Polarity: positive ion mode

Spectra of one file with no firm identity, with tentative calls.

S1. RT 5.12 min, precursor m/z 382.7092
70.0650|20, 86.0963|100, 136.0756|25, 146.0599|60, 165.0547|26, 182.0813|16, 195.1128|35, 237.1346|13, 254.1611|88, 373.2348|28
Fragments with one fitting formula: 136.0756 C8H10NO+, 86.0963 C5H12N+, 70.0650 C4H8N+.

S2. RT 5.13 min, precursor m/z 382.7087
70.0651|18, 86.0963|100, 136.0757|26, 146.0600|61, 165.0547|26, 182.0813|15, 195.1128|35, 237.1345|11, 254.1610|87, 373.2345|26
Fragments with one fitting formula: 136.0757 C8H10NO+, 86.0963 C5H12N+, 70.0651 C4H8N+.

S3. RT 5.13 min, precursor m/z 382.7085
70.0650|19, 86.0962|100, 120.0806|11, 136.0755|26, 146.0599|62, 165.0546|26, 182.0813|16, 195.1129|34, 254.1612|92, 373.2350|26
Fragments with one fitting formula: 136.0755 C8H10NO+, 120.0806 C8H10N+, 86.0962 C5H12N+, 70.0650 C4H8N+.

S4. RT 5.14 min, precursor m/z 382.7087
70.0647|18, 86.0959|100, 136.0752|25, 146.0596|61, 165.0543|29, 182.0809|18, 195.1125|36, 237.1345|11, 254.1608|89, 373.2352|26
Fragments with one fitting formula: 136.0752 C8H10NO+, 86.0959 C5H12N+, 70.0647 C4H8N+.

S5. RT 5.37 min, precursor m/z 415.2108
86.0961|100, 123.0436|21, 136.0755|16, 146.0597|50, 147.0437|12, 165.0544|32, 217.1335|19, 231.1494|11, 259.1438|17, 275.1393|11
Fragments with one fitting formula: 136.0755 C8H10NO+, 123.0436 C7H7O2+, 86.0961 C5H12N+.

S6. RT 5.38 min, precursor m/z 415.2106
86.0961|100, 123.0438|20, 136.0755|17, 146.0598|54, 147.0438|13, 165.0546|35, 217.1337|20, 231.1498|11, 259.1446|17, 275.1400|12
Fragments with one fitting formula: 136.0755 C8H10NO+, 123.0438 C7H7O2+, 86.0961 C5H12N+.

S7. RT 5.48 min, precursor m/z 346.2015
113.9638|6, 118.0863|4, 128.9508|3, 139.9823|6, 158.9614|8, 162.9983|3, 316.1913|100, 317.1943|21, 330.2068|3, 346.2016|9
Ion formula probably C20H28NO4+.
Fragment ions: m/z 346.2016 C20H28NO4+ (precursor) | m/z 316.1913 C19H26NO3+ (CH2O lost) | m/z 118.0863 C5H12NO2+

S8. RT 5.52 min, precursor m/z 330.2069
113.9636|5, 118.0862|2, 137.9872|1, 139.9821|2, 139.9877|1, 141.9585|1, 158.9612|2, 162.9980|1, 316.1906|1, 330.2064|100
Composition C20H28NO3+; not identified further. This scan alone may not settle the call.

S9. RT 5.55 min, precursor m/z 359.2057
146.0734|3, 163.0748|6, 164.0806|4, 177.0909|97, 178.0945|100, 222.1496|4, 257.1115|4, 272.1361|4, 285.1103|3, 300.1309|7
Composition C21H28NO4+; not identified further. What was isolated is the M+1 isotope of that ion.

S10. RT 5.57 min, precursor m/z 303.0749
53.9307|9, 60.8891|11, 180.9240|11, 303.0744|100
Composition C16H12N2NaO3+; not identified further. This ion alone may not settle the call.

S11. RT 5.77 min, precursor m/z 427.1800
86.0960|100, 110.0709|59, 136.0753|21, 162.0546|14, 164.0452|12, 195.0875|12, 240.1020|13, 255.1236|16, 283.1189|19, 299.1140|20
Fragments with one fitting formula: 136.0753 C8H10NO+, 110.0709 C5H8N3+, 86.0960 C5H12N+. Formula candidates: C22H27N4O3S+, score 0.35.

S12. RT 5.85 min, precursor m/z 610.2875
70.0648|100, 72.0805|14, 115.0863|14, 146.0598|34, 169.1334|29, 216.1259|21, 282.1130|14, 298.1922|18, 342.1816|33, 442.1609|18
Likely formula C31H39N5O8 ([M+H]+, ion C31H40N5O8+).
Possible structures for C31H39N5O8 [M+H]+ (probability): CC(C)C(N)C(=O)N1CCCC1C(=O)NC1C(=O)NC(CO)C(=O)NC(C(=O)O)Cc2ccc(cc2)OC1c1ccccc1 (in silico): 11% | something else: 89%
Fragment ions: m/z 442.1609 C22H24N3O7+ (C9H16N2O lost) | m/z 298.1922 C20H26O2+• | m/z 282.1130 C17H16NO3+ | m/z 216.1259 C13H16N2O+• | m/z 169.1334 C9H17N2O+ | m/z 146.0598 C9H8NO+ | m/z 115.0863 C5H11N2O+ | m/z 72.0805 C4H10N+ | m/z 70.0648 C4H8N+

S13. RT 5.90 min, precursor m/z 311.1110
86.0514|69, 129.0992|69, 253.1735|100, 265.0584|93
Composition C13H20NaO7+; not identified further. This ion alone may not settle the call. Much of the strong signal is not assigned to this ion.

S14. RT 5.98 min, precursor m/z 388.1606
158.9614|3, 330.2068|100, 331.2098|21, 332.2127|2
Composition C17H26NO9+; not identified further. This scan alone may not settle the call. Much of the strong signal is not assigned to this ion.

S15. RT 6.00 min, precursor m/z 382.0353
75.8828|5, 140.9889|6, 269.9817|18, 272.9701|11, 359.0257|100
Likely siloxane background ion.

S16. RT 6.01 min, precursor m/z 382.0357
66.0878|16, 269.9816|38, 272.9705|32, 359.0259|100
Likely siloxane background ion.

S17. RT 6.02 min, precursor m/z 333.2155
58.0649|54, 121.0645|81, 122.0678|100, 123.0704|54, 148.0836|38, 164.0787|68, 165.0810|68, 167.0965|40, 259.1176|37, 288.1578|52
Fragments with one fitting formula: 121.0645 C8H9O+, 58.0649 C3H8N+.

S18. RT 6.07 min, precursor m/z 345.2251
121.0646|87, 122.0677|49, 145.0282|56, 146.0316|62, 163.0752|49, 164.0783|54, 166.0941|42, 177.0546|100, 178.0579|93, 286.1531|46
Fragments with one fitting formula: 121.0646 C8H9O+.

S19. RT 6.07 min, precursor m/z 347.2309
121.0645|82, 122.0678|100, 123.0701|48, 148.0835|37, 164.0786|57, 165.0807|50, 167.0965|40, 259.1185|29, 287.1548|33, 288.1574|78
Losses from the precursor: C3H9N to 288.1574. Fragments with one fitting formula: 121.0645 C8H9O+.

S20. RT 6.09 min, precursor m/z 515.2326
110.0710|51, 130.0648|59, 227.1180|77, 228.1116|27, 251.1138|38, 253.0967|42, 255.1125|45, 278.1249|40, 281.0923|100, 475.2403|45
Fragments with one fitting formula: 130.0648 C9H8N+, 110.0710 C5H8N3+.

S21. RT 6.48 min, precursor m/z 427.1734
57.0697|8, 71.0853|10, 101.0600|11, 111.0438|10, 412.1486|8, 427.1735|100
Ion formula probably C22H28NaO7+.
Fragment ions: m/z 427.1735 C22H28NaO7+ (precursor) | m/z 412.1486 C21H25NaO7+• | m/z 111.0438 C6H7O2+ | m/z 101.0600 C5H9O2+ | m/z 71.0853 C5H11+ | m/z 57.0697 C4H9+

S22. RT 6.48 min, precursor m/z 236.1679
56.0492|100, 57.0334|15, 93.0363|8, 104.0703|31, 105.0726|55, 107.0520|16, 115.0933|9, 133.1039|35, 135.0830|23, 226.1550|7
Formula candidates: C11H26NO2S+, score 0.65. The first would be C11H25NO2S as [M+H]+. If C11H26NO2S+: assigned ions: 135.0830 C6H15OS+, 133.1039 C7H17S+, 107.0520 C4H11OS+, 105.0726 C5H13S+, 104.0703 C4H10NO2+, 93.0363 C3H9OS+, 57.0334 C3H5O+, 56.0492 C3H6N+.

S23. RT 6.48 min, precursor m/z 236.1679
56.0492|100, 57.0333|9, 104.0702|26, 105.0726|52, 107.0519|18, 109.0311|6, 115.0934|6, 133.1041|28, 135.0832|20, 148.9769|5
Formula candidates: C11H26NO2S+, score 0.76. The first would be C11H25NO2S as [M+H]+. If C11H26NO2S+: peaks explained: 135.0832 C6H15OS+, 133.1041 C7H17S+, 109.0311 C3H9O2S+, 107.0519 C4H11OS+, 105.0726 C5H13S+, 104.0702 C4H10NO2+, 57.0333 C3H5O+, 56.0492 C3H6N+.

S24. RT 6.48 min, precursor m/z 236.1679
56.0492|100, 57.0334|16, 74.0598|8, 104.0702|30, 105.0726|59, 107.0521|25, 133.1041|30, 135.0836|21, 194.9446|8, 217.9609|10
Formula candidates: C11H26NO2S+, score 0.72. If C11H26NO2S+: fragments: 135.0836 C6H15OS+, 133.1041 C7H17S+, 107.0521 C4H11OS+, 105.0726 C5H13S+, 104.0702 C4H10NO2+, 74.0598 C3H8NO+, 57.0334 C3H5O+, 56.0492 C3H6N+.

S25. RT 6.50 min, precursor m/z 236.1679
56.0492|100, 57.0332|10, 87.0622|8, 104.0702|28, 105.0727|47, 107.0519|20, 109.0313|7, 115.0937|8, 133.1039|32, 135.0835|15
Formula candidates: C11H26NO2S+, score 0.76. The first would be C11H25NO2S as [M+H]+. If C11H26NO2S+: fragment formulas: 135.0835 C6H15OS+, 133.1039 C7H17S+, 109.0313 C3H9O2S+, 107.0519 C4H11OS+, 105.0727 C5H13S+, 104.0702 C4H10NO2+, 57.0332 C3H5O+, 56.0492 C3H6N+.

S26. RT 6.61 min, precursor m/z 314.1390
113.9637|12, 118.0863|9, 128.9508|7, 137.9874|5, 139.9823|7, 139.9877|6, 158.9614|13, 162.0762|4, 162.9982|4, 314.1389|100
Composition C18H20NO4+; not identified further. This scan alone may not settle the call.

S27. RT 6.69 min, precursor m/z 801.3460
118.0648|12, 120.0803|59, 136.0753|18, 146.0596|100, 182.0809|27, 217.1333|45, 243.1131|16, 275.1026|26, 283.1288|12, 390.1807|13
Fragments with one fitting formula: 136.0753 C8H10NO+, 120.0803 C8H10N+, 118.0648 C8H8N+.

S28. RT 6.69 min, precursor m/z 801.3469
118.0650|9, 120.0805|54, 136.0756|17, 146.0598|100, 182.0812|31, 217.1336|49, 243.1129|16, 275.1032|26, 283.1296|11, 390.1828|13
Fragments with one fitting formula: 136.0756 C8H10NO+, 120.0805 C8H10N+, 118.0650 C8H8N+.

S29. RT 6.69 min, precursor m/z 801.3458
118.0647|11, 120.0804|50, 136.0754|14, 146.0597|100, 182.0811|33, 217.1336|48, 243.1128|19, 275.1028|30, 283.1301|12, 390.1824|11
Fragments with one fitting formula: 136.0754 C8H10NO+, 120.0804 C8H10N+, 118.0647 C8H8N+.

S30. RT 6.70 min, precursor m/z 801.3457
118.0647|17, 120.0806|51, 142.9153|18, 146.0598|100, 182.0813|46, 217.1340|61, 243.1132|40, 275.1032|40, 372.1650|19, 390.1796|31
Fragments with one fitting formula: 120.0806 C8H10N+, 118.0647 C8H8N+.

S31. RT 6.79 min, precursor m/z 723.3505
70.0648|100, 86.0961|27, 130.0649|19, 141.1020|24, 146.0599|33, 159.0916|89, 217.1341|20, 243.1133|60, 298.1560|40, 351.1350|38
Ion formula probably C40H47N6O7+.
Fragment ions: m/z 351.1350 C21H15N6+ | m/z 298.1560 C19H22O3+• | m/z 243.1133 C14H15N2O2+ | m/z 217.1341 C13H17N2O+ | m/z 159.0916 C10H11N2+ | m/z 146.0599 C9H8NO+ | m/z 141.1020 C7H13N2O+ | m/z 130.0649 C9H8N+ | m/z 86.0961 C5H12N+ | m/z 70.0648 C4H8N+

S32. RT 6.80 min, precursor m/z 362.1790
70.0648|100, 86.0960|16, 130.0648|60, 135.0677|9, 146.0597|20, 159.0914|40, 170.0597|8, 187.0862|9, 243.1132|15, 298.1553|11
Fragments with one fitting formula: 159.0914 C10H11N2+, 130.0648 C9H8N+, 86.0960 C5H12N+, 70.0648 C4H8N+.

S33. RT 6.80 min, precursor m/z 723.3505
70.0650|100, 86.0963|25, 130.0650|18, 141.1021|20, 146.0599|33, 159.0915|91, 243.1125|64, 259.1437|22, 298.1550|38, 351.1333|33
Ion formula probably C40H47N6O7+.
Fragment ions: m/z 298.1550 C17H20N3O2+ | m/z 259.1437 C15H19N2O2+ | m/z 243.1125 C14H15N2O2+ | m/z 159.0915 C10H11N2+ | m/z 146.0599 C9H8NO+ | m/z 141.1021 C7H13N2O+ | m/z 130.0650 C9H8N+ | m/z 86.0963 C5H12N+ | m/z 70.0650 C4H8N+

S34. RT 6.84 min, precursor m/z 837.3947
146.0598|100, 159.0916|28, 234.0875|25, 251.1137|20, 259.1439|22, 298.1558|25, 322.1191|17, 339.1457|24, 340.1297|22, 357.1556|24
Fragments with one fitting formula: 159.0916 C10H11N2+.
